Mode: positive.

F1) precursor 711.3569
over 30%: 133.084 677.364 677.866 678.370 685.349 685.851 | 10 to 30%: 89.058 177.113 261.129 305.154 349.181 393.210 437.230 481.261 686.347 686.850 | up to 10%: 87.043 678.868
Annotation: Mass differences fit H2S to 677.364. Fragments with one fitting formula: 89.058 C4H9O2+, 87.043 C4H7O2+. Elutes at 3.9 min.

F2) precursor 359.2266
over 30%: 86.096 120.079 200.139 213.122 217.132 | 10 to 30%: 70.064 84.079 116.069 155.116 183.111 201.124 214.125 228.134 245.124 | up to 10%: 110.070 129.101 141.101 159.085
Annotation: Likely formula C16H30N4O5 ([M+H]+, ion C16H31N4O5+). This scan alone may not settle the call. Elutes at 3.0 min.
Structure candidates for C16H30N4O5 [M+H]+, most likely first: Asn-Leu-Leu, CC(C)CC(NC(=O)C(CC(C)C)NC(=O)C(N)CC(N)=O)C(=O)O: 0.21; none of these: 0.79

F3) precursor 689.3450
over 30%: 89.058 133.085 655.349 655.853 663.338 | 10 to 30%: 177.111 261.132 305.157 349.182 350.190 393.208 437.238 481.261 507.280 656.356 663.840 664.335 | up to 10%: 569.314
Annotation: Mass differences fit H2S to 655.349. Fragments with one fitting formula: 89.058 C4H9O2+. Elutes at 3.9 min.

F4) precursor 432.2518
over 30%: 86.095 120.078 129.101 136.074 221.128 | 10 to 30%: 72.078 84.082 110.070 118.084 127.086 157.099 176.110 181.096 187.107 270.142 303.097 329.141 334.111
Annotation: Tentative formulas, best first: C20H38N3O5S+ (81% of fragment height). Fragments with one fitting formula: 157.099 C12H13+, 118.084 C5H12NO2+, 86.095 C5H12N+. Elutes at 2.8 min.

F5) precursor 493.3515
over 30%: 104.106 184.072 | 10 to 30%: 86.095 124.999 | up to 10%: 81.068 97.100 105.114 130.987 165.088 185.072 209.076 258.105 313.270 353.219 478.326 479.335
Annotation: Fragments with one fitting formula: 104.106 C5H14NO+, 86.095 C5H12N+. Elutes at 6.6 min.

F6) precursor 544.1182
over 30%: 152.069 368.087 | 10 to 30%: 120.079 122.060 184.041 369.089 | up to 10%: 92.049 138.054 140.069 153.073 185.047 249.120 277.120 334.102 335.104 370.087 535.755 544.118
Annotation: Tentative formulas, best first: C21H26N3O12S+ (91% of fragment height). Mass differences fit C6H8O6 to 368.087. Fragments with one fitting formula: 122.060 C7H8NO+, 120.079 C8H10N+, 92.049 C6H6N+. Elutes at 3.3 min.

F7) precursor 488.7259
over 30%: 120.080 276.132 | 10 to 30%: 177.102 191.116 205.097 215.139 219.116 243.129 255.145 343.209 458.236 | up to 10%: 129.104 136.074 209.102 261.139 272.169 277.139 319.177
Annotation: Fragments with one fitting formula: 120.080 C8H10N+. Elutes at 2.5 min.

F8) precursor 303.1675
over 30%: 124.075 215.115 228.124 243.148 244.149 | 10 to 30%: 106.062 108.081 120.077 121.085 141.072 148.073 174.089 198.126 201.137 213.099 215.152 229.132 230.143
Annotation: Main product ions: 243.148 C15H19N2O+, 215.115 C13H15N2O+. [M+H]+ of C17H22N2O3; a weak lead is CCC1=C(C)C(=O)NC1=Cc1[nH]c(C)c(CCC(=O)O)c1C or something close to it. Class: Tetrapyrroles and derivatives. Elutes at 4.8 min.
Structure candidates for C17H22N2O3 [M+H]+, most likely first: CCC1=C(C)C(=O)NC1=Cc1[nH]c(C)c(CCC(=O)O)c1C: 0.19; CCC1=C(CC)C(=Cc2[nH]cc(CCC(=O)O)c2C)NC1=O: 0.04; CCC1=C(C)C(=O)NC1=Cc1cc(C)c(CCCC(=O)O)[nH]1: 0.03; none of these: 0.74

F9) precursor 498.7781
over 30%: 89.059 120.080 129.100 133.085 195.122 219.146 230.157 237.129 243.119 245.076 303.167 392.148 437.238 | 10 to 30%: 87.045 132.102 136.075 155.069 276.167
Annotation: Fragments with one fitting formula: 120.080 C8H10N+, 89.059 C4H9O2+. Elutes at 3.6 min.

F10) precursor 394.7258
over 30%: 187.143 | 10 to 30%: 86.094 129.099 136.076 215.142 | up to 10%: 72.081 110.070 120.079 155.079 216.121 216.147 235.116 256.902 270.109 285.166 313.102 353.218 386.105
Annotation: Fragments with one fitting formula: 136.076 C8H10NO+, 72.081 C4H10N+. Elutes at 2.5 min.

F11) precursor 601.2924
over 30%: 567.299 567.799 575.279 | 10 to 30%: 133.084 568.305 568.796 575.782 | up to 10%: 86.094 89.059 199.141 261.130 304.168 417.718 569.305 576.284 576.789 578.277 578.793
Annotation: Mass differences fit H2S to 567.299. Fragments with one fitting formula: 89.059 C4H9O2+. Elutes at 3.7 min.

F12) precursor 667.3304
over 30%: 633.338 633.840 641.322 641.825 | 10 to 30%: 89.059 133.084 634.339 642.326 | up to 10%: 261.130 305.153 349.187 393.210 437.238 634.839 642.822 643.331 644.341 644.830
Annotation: Mass differences fit H2S to 633.338. Fragments with one fitting formula: 89.059 C4H9O2+. Elutes at 3.9 min.

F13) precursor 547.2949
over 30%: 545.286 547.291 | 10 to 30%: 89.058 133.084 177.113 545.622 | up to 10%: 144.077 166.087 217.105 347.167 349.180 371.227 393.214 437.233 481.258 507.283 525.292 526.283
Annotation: Fragments with one fitting formula: 89.058 C4H9O2+. Elutes at 4.1 min.

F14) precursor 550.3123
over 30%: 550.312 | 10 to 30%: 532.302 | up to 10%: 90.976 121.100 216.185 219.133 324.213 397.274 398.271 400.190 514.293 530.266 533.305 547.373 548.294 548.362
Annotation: Assigned ions: 532.302 C31H43NNaO5+, 219.133 C12H20NaO2+, 121.100 C9H13+. Likely formula C31H45NO6 ([M+Na]+, ion C31H45NNaO6+). Elutes at 6.2 min.
Structure candidates for C31H45NO6 [M+Na]+, most likely first: CC(CCC(=O)Nc1ccc(O)c(C(=O)O)c1)C1CCC2C3CCC4CC(O)CCC4(C)C3CC(O)C12C (in silico): 0.14; none of these: 0.86

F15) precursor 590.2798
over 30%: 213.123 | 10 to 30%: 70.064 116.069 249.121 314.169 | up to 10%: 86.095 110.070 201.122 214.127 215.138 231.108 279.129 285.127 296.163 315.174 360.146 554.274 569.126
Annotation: Fragments with one fitting formula: 116.069 C5H10NO2+, 70.064 C4H8N+. Elutes at 3.0 min.

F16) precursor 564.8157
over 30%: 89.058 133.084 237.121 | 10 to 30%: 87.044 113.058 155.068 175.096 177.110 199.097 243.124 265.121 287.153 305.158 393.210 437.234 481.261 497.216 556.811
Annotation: Fragments with one fitting formula: 89.058 C4H9O2+, 87.044 C4H7O2+. Elutes at 3.8 min.

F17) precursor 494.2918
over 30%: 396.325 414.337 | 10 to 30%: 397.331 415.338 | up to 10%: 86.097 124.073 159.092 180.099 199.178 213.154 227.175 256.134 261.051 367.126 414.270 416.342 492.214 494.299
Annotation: Fragment formulas: 396.325 C27H42NO+, 86.097 C5H12N+. Likely formula C27H43NO5S ([M+H]+, ion C27H44NO5S+). Elutes at 4.3 min.

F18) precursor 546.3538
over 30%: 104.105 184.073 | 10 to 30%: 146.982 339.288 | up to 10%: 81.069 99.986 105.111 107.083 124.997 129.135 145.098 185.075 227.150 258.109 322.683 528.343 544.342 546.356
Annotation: Assigned ions: 339.288 C21H39O3+, 146.982 C4H4O4P+, 104.105 C5H14NO+. Likely the lipid LPC 20:3 (C28H52NO7P, [M+H]+). Elutes at 6.5 min.

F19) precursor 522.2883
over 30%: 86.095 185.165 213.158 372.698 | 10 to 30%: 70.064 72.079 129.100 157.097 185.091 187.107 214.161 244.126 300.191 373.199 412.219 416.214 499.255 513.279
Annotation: Fragments with one fitting formula: 86.095 C5H12N+, 72.079 C4H10N+, 70.064 C4H8N+. Elutes at 2.7 min.

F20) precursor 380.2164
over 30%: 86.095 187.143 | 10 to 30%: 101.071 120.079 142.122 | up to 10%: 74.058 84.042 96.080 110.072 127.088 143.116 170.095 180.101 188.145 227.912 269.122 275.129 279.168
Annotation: Fragments: 187.143 C9H19N2O2+, 120.079 C8H10N+, 101.071 C4H9N2O+, 86.095 C5H12N+. [M+H]+ of C19H29N3O5; a weak lead is Thr-Ile-Phe, CCC(C)C(NC(=O)C(N)C(C)O)C(=O)NC(Cc1ccccc1)C(=O)O or something close to it. Class: Polypeptides. Elutes at 3.3 min.
Structure candidates for C19H29N3O5 [M+H]+, most likely first: Thr-Ile-Phe, CCC(C)C(NC(=O)C(N)C(C)O)C(=O)NC(Cc1ccccc1)C(=O)O: 0.44; Thr-Leu-Phe, CC(C)CC(NC(=O)C(N)C(C)O)C(=O)NC(Cc1ccccc1)C(=O)O: 0.07; none of these: 0.49

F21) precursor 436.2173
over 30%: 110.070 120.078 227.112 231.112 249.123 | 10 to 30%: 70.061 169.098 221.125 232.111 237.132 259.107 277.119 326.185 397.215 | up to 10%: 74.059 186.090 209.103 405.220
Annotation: Fragments with one fitting formula: 74.059 C3H8NO+. Elutes at 2.9 min.

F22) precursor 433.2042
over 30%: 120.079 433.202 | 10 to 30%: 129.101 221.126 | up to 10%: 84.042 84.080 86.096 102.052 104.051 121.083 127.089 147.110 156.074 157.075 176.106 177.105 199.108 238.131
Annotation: Fragments with one fitting formula: 120.079 C8H10N+, 86.096 C5H12N+, 84.080 C5H10N+. Elutes at 2.8 min.

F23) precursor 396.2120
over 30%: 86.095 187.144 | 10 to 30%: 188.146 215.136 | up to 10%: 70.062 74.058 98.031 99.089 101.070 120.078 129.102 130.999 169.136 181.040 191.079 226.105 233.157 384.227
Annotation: Peaks explained: 215.136 C10H19N2O3+, 187.144 C9H19N2O2+, 129.102 C6H13N2O+, 86.095 C5H12N+. Likely formula C19H29N3O6 ([M+H]+, ion C19H30N3O6+). Class: Polypeptides. Elutes at 2.5 min.
Structure candidates for C19H29N3O6 [M+H]+, most likely first: Thr-Leu-Tyr, CC(C)CC(NC(=O)C(N)C(C)O)C(=O)NC(Cc1ccc(O)cc1)C(=O)O: 0.27; Thr-Ile-Tyr, CCC(C)C(NC(=O)C(N)C(C)O)C(=O)NC(Cc1ccc(O)cc1)C(=O)O: 0.11; none of these: 0.62

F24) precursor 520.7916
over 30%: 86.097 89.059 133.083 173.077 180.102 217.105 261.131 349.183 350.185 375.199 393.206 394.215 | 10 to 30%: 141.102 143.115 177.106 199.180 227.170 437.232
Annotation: Fragments with one fitting formula: 141.102 C7H13N2O+, 89.059 C4H9O2+. Elutes at 3.7 min.

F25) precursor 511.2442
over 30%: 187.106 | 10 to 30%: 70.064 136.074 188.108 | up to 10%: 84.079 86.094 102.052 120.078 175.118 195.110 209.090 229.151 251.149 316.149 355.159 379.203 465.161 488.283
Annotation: Fragments with one fitting formula: 84.079 C5H10N+, 70.064 C4H8N+. Elutes at 2.8 min.

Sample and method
Organism or sample type: Homo sapiens
Mass spectrometer: maXis
Preparation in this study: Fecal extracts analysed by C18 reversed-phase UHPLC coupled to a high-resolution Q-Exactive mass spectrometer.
Clinical group: Crohn's disease
Material: feces
Title: IBD Severity Part 2 Human Samples
Keywords: Human, IBD, Fecal, Serum
Accession: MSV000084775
